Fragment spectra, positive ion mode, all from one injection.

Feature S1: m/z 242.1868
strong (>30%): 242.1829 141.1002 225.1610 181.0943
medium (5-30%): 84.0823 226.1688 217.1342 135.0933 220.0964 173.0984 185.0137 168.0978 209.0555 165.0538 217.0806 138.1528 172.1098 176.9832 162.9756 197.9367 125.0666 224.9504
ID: Best ion formula, uncertain: C12H24N3O2+. A better scan would help confirm this. Much of the strong signal is not assigned to this ion. Elutes at 257 s.

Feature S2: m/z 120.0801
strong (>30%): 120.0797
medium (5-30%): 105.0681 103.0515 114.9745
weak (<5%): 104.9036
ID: The ion is C8H10N+. Elutes at 549 s.

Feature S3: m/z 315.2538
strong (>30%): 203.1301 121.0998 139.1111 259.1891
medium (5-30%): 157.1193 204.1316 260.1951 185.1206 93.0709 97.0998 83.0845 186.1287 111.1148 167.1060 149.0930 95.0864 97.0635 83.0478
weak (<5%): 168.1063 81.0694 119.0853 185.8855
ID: [M+H]+ of C18H34O4, probably Dibutyl sebacate, CCCCOC(=O)CCCCCCCCC(=O)OCCCC. Elutes at 379 s.

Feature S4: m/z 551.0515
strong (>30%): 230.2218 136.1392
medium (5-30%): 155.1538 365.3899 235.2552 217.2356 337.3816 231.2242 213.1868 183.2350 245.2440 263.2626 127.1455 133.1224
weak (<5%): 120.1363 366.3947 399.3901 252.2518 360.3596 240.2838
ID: Small ions: 155.1538 C9H19N2+, 133.1224 C7H17O2+. Formula: undetermined. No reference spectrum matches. Elutes at 162 s.

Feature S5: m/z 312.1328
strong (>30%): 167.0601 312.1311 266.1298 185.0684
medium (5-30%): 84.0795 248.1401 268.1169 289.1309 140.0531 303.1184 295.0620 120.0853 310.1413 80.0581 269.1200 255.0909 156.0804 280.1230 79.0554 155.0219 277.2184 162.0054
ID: Best ion formula, uncertain: C17H18N3O3+. Elutes at 224 s.

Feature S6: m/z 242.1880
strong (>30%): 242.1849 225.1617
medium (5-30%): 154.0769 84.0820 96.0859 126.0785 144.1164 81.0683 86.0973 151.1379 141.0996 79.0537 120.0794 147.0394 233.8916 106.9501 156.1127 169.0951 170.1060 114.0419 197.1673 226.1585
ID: Small ions: 120.0794 C8H10N+, 79.0537 C6H7+. Possible markers: 120.0794 (phenylalanine immonium). Formula: undetermined. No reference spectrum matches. Elutes at 489 s.

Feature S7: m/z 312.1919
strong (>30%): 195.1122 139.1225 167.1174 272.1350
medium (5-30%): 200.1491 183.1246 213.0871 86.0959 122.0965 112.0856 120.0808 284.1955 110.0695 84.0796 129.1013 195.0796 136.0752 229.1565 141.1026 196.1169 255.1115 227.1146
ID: Neutral losses: CO to 284.1955. Small ions: 167.1174 C9H15N2O+, 139.1225 C8H15N2+, 136.0752 C8H10NO+, 122.0965 C8H12N+, 120.0808 C8H10N+, 112.0856 C5H10N3+, 86.0959 C5H12N+, 84.0796 C5H10N+. Possible markers: 120.0808 (phenylalanine immonium), 86.0959 (leucine or isoleucine immonium). Ranked ion formulas (unconfirmed): C15H26N3O4+, score 0.27. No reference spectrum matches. Elutes at 135 s.

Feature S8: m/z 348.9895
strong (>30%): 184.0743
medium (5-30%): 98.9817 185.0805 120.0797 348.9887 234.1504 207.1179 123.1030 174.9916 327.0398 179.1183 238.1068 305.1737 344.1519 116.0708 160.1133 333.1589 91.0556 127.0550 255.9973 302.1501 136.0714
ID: Small ions: 120.0797 C8H10N+, 116.0708 C5H10NO2+. Possible markers: 120.0797 (phenylalanine immonium). Formula: undetermined. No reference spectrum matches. Elutes at 223 s.

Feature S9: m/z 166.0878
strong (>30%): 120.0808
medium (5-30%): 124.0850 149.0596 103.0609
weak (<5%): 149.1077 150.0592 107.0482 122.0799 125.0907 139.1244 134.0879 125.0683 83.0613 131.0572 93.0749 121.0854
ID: Neutral losses: CH2O2 to 120.0808. Small ions: 120.0808 C8H10N+. Possible markers: 120.0808 (phenylalanine immonium). Formula: undetermined. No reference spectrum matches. Elutes at 587 s.

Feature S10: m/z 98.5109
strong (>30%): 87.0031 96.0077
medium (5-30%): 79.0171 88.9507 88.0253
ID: Formula: undetermined. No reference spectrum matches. Elutes at 768 s.

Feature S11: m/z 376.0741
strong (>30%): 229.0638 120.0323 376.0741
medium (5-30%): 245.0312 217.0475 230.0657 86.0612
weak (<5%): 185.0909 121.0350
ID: Formula: undetermined. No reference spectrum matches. Elutes at 152 s.

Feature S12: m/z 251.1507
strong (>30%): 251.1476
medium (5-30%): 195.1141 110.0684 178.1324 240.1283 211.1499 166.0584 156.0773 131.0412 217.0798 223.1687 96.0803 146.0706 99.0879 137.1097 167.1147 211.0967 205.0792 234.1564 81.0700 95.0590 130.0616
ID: Best ion formula, uncertain: C12H19N4O2+. A better scan would help confirm this. Elutes at 254 s.

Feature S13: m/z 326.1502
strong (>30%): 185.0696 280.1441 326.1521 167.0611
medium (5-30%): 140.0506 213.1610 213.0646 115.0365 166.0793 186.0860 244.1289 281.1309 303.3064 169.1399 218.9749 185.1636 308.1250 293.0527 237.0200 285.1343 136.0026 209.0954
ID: Neutral losses: CH2O2 to 280.1441. Formula: undetermined. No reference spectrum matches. Elutes at 241 s.

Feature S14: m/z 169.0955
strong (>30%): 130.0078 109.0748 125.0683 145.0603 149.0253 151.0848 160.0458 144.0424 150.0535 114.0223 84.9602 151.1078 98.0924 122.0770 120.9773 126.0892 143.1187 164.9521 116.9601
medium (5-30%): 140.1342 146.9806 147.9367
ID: Neutral losses: H2O to 151.0848, HNCO to 126.0892, C2H4O2 to 109.0748. Small ions: 109.0748 C6H9N2+. Formula: undetermined. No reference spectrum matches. Elutes at 761 s.

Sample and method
Source: Escherichia coli
Acquired on: maXis 4G
Medium: tryptic soy broth
Extract: solid-phase extraction, methanol eluate
Material: culture supernatant
Study: AMG Bloom Attack
Tags: bacteria, cultures, bloom
MassIVE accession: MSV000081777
